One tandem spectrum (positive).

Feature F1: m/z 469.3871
{"peaks": [[81.0698, 3464, "C6H9+"], [83.0856, 3542, "C6H11+"], [85.0284, 2857, "C4H5O2+"], [95.0853, 2966, "C7H11+"], [109.1009, 2731, "C8H13+"], [291.2307, 3911], [312.2963, 5906], [369.3546, 9999], [415.3555, 6644, "C28H47O2+ (loss of 3 H2O)"], [433.3743, 3153]]}
-> Ion C28H53O5+, likely [M+H]+ of C28H52O5; structure open. Estimated probability 0.80. Elutes at 6.7 min.

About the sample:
Source: Homo sapiens
Acquired on: Q Exactive
Run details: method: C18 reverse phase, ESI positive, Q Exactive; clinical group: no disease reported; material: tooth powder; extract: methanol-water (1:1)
Title: phase2 1000 teeth
